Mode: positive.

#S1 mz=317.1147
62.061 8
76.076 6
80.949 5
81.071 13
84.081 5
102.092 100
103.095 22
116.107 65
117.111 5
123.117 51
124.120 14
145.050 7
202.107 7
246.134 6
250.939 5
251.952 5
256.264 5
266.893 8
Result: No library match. No confident formula. Small ions: 116.107 C6H14NO+, 102.092 C5H12NO+, 84.081 C5H10N+, 81.071 C6H9+, 76.076 C3H10NO+, 62.061 C2H8NO+. tR 1.1 min.

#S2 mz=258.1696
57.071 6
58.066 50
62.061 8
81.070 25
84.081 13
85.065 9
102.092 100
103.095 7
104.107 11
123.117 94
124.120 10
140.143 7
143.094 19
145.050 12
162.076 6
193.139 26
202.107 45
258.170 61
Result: Ion C13H24NO4+, likely [M+H]+ of C13H23NO4; structure open. tR 1.1 min.
Peaks: 57.071 C4H9+; 58.066 C3H8N+; 62.061 C2H8NO+; 81.070 C6H9+; 84.081 C5H10N+; 85.065 C5H9O+; 102.092 C5H12NO+; 104.107 C5H14NO+; 140.143 C9H18N+; 145.050 C6H9O4+; 162.076 C6H12NO4+; 202.107 C9H16NO4+; 258.170 C13H24NO4+ precursor

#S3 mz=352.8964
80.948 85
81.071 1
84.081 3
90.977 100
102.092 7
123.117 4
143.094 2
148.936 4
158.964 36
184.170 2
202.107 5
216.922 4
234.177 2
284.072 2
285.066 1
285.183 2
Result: Likely inorganic or metal-containing ion. tR 1.2 min.

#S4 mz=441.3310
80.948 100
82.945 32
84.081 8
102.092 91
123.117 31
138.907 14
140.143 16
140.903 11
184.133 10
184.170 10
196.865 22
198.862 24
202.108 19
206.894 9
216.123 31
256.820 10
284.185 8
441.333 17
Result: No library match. No confident formula. Small ions: 140.143 C9H18N+, 102.092 C5H12NO+, 84.081 C5H10N+. tR 1.2 min.

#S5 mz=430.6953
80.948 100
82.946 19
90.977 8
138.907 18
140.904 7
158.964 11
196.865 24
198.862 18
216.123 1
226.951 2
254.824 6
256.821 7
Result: Likely inorganic or metal-containing ion. tR 1.2 min.

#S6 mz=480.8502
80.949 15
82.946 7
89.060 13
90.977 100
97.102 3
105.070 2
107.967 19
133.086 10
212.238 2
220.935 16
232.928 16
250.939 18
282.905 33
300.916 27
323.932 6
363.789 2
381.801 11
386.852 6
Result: Likely inorganic or metal-containing ion. tR 1.0 min.

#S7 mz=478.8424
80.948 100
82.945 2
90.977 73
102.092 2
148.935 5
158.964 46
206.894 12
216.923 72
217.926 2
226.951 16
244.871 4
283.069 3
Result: Likely inorganic or metal-containing ion. tR 1.2 min.

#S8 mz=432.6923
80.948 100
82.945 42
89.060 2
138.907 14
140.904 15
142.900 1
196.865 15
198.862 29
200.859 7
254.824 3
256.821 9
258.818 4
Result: Likely inorganic or metal-containing ion. tR 1.2 min.

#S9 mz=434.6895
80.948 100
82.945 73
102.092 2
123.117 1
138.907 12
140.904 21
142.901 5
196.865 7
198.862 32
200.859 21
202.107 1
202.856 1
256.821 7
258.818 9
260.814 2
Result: Likely inorganic or metal-containing ion. tR 1.2 min.

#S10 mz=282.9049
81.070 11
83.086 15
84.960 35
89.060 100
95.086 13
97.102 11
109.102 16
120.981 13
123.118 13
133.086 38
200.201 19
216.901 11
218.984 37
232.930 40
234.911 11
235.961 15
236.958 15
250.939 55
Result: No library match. No confident formula. Small ions: 81.070 C6H9+. tR 1.1 min.

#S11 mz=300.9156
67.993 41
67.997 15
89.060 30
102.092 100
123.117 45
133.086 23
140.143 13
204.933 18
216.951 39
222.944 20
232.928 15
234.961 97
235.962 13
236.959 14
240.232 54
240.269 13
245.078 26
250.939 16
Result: Likely inorganic or metal-containing ion. A better scan would help confirm this. tR 1.0 min.

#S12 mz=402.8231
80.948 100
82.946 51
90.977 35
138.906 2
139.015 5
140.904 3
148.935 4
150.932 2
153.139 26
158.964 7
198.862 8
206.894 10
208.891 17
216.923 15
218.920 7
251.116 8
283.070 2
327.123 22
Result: Likely inorganic or metal-containing ion. tR 1.2 min.

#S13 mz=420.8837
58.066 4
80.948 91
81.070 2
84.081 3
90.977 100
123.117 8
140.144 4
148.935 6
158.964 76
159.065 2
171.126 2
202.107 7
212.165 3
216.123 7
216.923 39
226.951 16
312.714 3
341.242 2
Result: Likely inorganic or metal-containing ion. tR 1.2 min.

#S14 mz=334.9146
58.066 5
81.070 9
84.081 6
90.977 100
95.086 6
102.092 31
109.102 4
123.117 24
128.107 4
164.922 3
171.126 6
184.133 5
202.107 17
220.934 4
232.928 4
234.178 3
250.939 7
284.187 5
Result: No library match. No confident formula. Small ions: 102.092 C5H12NO+, 95.086 C7H11+, 84.081 C5H10N+, 81.070 C6H9+, 58.066 C3H8N+. tR 1.1 min.

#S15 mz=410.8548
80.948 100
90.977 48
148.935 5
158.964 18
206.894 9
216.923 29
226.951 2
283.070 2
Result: Likely inorganic or metal-containing ion. tR 1.2 min.

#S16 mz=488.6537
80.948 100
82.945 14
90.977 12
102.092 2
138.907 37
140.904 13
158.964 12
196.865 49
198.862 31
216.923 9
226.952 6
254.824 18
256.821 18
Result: Likely inorganic or metal-containing ion. tR 1.2 min.

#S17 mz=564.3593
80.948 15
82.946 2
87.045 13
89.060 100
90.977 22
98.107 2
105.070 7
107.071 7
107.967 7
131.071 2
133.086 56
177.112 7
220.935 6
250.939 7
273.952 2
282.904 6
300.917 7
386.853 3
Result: Likely dodecaethylene glycol, OCCOCCOCCOCCOCCOCCOCCOCCOCCOCCOCCOCCO or a close isomer (C24H50O13, [M+NH4]+). Class: Organooxygen compounds. tR 1.0 min.
Peaks: 87.045 C4H7O2+; 89.060 C4H9O2+; 105.070 C8H9+; 107.071 C4H11O3+; 133.086 C6H13O3+; 177.112 C8H17O4+
Structure candidates for C24H50O13 [M+NH4]+, most likely first: dodecaethylene glycol, OCCOCCOCCOCCOCCOCCOCCOCCOCCOCCOCCOCCO, p=0.39; something else, p=0.61

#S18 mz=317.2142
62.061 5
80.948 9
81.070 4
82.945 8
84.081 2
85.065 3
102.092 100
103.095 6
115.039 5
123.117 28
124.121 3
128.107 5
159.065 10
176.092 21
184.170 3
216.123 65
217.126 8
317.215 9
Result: Tentative composition C16H30NO5+. What was isolated is the M+1 isotope of that ion. tR 1.2 min.

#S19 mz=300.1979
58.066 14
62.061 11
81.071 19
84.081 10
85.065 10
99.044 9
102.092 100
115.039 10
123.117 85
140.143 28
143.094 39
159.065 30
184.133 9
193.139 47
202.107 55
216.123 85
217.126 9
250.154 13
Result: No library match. No confident formula. Small ions: 140.143 C9H18N+, 102.092 C5H12NO+, 99.044 C5H7O2+, 85.065 C5H9O+, 84.081 C5H10N+, 81.071 C6H9+, 62.061 C2H8NO+, 58.066 C3H8N+. tR 1.1 min.

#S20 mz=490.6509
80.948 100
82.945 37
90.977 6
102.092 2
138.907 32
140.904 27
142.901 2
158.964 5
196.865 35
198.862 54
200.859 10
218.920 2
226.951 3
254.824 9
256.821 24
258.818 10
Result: Likely inorganic or metal-containing ion. tR 1.2 min.

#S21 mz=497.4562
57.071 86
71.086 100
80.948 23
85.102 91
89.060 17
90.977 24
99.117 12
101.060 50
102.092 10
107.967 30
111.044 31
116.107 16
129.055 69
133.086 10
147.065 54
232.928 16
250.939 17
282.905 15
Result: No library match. No confident formula. Small ions: 116.107 C6H14NO+, 111.044 C6H7O2+, 102.092 C5H12NO+, 101.060 C5H9O2+, 99.117 C7H15+, 89.060 C4H9O2+, 85.102 C6H13+, 71.086 C5H11+, 57.071 C4H9+. Often a marker: 89.060 (polyethylene glycol unit); isomers are possible. tR 1.1 min.

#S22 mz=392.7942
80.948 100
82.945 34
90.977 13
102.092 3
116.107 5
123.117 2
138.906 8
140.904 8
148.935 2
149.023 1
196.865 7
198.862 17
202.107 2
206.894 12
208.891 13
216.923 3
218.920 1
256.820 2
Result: Likely inorganic or metal-containing ion. tR 1.2 min.

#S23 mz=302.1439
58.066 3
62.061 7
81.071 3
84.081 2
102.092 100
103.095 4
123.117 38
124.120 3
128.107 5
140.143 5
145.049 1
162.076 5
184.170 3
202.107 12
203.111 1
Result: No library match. Ranked ion formulas (unconfirmed): C10H24NO9+, score 0.75. Assuming C10H24NO9+: main product ions: 202.107 C9H16NO4+, 162.076 C6H12NO4+. tR 1.1 min.

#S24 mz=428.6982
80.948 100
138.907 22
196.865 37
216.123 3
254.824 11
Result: Likely inorganic or metal-containing ion. tR 1.2 min.

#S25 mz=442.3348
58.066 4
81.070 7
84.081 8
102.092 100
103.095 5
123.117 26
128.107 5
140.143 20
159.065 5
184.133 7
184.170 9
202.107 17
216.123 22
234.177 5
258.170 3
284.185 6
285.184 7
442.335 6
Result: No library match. Ranked ion formulas (unconfirmed): C25H48NO3S+, score 0.78. If right, neutral C25H47NO3S, [M+H]+. Assuming C25H48NO3S+: fragment formulas: 184.170 C11H22NO+, 184.133 C10H18NO2+, 140.143 C9H18N+, 128.107 C7H14NO+, 102.092 C5H12NO+, 84.081 C5H10N+, 81.070 C6H9+. tR 1.1 min.

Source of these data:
Sample origin: Mus musculus
MS platform: Q Exactive Plus
This injection: treatment: imidacloprid; strain: Neuro-2a; material: cells
Title: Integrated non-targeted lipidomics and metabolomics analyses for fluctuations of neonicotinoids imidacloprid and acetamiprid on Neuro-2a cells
